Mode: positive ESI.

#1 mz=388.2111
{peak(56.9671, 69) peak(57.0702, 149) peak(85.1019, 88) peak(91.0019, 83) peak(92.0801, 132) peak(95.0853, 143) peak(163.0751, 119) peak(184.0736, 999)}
Formula candidates: C22H30NO5+ (score 0.59, explains 64%). Assuming C22H30NO5+: fragments: 163.0751 C10H11O2+, 95.0853 C7H11+, 91.0019 C2H3O4+, 85.1019 C6H13+, 57.0702 C4H9+. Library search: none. Retention time: 14.6 min.

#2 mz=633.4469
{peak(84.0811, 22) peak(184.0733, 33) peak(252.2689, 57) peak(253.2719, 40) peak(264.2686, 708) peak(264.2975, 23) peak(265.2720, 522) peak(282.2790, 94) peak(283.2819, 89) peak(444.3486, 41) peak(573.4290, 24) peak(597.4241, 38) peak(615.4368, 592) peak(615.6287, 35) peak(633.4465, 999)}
Tentative composition C36H61N2O7+. Estimated probability 0.79. Retention time: 14.6 min.
Assigned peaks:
252.2689: C17H34N+
264.2686: C18H34N+
282.2790: C18H36NO+
444.3486: C28H46NO3+
597.4241: C36H57N2O5+ (2 H2O lost)
615.4368: C36H59N2O6+ (H2O lost)
633.4465: precursor

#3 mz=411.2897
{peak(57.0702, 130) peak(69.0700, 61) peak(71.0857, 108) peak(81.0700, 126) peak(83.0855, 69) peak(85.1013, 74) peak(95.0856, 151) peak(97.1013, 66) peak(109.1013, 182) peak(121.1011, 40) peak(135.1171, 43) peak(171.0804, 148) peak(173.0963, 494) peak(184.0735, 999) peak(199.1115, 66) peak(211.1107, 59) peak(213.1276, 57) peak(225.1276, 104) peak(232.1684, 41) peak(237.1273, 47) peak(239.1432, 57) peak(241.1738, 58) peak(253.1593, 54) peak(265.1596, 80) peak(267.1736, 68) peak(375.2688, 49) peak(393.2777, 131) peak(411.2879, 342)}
Fragments with one fitting formula: 109.1013 C8H13+, 97.1013 C7H13+, 95.0856 C7H11+, 85.1013 C6H13+, 83.0855 C6H11+, 81.0700 C6H9+, 71.0857 C5H11+, 69.0700 C5H9+, 57.0702 C4H9+. Formula: undetermined. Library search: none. Retention time: 14.6 min.

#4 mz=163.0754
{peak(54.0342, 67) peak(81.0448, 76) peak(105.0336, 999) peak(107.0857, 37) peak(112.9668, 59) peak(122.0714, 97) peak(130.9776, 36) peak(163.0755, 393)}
Ion C10H11O2+, likely [M+H]+ of C10H10O2; structure open. Estimated probability 0.84. Retention time: 14.6 min.
Assigned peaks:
105.0336: C7H5O+ (C3H6O lost)
163.0755: precursor
Structure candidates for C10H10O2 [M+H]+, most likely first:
3-methyl-2,4-benzodioxepine, CC1OC=c2ccccc2=CO1 (16%)
Benzoylacetone, CC(=O)CC(=O)c1ccccc1 (16%)
Allyl benzoate, C=CCOC(=O)c1ccccc1 (15%)
not listed (53%)

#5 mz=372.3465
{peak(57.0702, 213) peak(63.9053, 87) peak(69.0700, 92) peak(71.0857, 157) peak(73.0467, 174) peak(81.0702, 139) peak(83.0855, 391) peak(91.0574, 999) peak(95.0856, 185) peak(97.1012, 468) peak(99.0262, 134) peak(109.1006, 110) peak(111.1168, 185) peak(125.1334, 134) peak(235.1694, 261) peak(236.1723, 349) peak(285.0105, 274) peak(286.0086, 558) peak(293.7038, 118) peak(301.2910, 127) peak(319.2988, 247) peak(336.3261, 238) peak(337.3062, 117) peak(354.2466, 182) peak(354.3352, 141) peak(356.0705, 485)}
Tentative composition C22H46NO3+. This spectrum alone may not be enough to confirm it. Retention time: 14.7 min.

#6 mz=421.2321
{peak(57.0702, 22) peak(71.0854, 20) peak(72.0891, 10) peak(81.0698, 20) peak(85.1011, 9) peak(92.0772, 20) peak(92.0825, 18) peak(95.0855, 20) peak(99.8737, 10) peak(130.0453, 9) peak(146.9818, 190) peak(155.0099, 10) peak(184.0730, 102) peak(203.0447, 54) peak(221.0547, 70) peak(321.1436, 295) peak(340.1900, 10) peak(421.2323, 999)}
Formula candidates: C18H39NaO7P+ (score 0.82, explains 77%). The first would be C18H39O7P as [M+Na]+. Assuming C18H39NaO7P+: peaks explained: 321.1436 C12H27NaO6P+, 221.0547 C6H15NaO5P+, 203.0447 C6H13NaO4P+, 146.9818 C2H5NaO4P+, 95.0855 C7H11+, 81.0698 C6H9+, 71.0854 C5H11+, 57.0702 C4H9+. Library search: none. Retention time: 14.7 min.

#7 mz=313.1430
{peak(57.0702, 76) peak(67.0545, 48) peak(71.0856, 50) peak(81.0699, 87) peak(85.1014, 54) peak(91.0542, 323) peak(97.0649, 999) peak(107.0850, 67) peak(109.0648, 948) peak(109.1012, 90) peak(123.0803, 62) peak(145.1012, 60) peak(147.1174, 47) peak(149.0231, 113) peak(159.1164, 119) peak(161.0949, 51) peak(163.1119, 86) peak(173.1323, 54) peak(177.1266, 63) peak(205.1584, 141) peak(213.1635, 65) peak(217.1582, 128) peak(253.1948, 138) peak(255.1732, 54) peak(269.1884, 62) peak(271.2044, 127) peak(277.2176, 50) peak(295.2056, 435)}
Ion C19H21O4+, likely [M+H]+ of C19H20O4; structure open. Estimated probability 0.85. Retention time: 14.6 min.
Assigned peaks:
57.0702: C4H9+
67.0545: C5H7+
71.0856: C5H11+
81.0699: C6H9+
85.1014: C6H13+
91.0542: C7H7+
97.0649: C6H9O+
107.0850: C8H11+
109.0648: C7H9O+
109.1012: C8H13+
123.0803: C8H11O+
145.1012: C11H13+
147.1174: C11H15+
149.0231: C8H5O3+
159.1164: C12H15+
163.1119: C11H15O+
173.1323: C13H17+
177.1266: C12H17O+
213.1635: C16H21+ (C3O4 lost)
Structure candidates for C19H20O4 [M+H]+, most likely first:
Benzyl butyl phthalate, CCCCOC(=O)c1ccccc1C(=O)OCc1ccccc1 (17%)
not listed (83%)

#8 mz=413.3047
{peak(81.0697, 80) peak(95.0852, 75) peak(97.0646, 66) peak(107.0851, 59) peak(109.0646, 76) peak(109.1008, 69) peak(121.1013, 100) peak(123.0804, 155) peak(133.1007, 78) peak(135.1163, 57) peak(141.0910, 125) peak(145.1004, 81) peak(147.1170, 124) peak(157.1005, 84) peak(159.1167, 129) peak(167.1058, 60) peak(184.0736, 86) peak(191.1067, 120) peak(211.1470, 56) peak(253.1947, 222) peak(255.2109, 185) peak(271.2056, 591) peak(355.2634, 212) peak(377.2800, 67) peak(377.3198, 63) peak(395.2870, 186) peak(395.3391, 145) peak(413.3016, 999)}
Formula candidates: C27H41O3+ (score 0.71, explains 77%). Assuming C27H41O3+: main product ions: 355.2634 C24H35O2+, 271.2056 C19H27O+, 255.2109 C19H27+, 253.1947 C19H25+, 191.1067 C12H15O2+, 167.1058 C10H15O2+, 159.1167 C12H15+, 157.1005 C12H13+, 147.1170 C11H15+, 145.1004 C11H13+, 141.0910 C8H13O2+, 135.1163 C10H15+, 133.1007 C10H13+, 123.0804 C8H11O+, 121.1013 C9H13+, 109.1008 C8H13+, 109.0646 C7H9O+, 107.0851 C8H11+, 97.0646 C6H9O+, 95.0852 C7H11+, 81.0697 C6H9+. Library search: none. Retention time: 14.7 min.

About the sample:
Species: Homo sapiens
Sample: material: meconium; method: LC-MS/MS positive, data-dependent MS2 setting IE1
Title: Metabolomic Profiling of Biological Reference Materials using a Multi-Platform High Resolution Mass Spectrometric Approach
